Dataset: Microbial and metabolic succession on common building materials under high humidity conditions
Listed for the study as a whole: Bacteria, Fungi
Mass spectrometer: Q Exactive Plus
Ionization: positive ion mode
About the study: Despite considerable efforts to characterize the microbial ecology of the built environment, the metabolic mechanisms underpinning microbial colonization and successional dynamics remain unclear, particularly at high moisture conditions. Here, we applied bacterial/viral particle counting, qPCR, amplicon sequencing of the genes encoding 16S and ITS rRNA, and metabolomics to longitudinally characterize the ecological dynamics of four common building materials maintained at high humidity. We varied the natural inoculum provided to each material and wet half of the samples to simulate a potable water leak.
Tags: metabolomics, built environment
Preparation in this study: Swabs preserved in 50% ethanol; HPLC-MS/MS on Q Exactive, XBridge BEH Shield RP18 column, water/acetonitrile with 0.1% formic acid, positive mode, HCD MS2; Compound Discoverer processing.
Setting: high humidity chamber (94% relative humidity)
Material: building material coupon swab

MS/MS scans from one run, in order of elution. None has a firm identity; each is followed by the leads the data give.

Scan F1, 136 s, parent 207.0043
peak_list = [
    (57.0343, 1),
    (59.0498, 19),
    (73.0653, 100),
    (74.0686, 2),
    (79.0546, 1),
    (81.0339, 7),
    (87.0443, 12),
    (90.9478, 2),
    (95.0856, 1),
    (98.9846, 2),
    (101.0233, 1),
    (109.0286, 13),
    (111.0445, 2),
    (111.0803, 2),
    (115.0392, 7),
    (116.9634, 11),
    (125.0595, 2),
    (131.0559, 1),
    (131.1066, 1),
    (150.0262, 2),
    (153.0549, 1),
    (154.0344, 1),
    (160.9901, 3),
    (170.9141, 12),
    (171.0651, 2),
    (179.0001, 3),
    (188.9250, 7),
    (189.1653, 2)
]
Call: Tentative composition C6H8O6P+. This spectrum alone may not be enough to confirm it. Much of the strong signal is not assigned to this ion.

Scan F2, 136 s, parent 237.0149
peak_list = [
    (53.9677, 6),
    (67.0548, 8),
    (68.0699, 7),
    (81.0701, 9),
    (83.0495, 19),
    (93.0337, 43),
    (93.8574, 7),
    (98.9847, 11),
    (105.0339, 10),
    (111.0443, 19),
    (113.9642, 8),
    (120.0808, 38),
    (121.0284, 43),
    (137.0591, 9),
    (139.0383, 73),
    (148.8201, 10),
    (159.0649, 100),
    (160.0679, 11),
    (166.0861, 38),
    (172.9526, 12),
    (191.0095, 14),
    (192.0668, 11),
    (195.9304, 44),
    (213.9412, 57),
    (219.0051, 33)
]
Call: Neutral losses: H2O to 219.0051, CH2O2 to 191.0095, H3PO4 to 139.0383. Low-mass fragments fit 111.0443 C6H7O2+, 93.0337 C6H5O+, 83.0495 C5H7O+, 81.0701 C6H9+, 67.0548 C5H7+.

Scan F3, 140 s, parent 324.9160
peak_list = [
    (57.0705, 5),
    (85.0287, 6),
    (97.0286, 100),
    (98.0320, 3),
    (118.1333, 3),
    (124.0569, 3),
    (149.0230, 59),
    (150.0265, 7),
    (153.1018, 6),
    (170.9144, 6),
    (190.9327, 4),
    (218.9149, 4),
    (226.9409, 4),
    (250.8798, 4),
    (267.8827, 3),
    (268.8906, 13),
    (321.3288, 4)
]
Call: Low-mass fragments fit 97.0286 C5H5O2+, 85.0287 C4H5O2+, 57.0705 C4H9+.
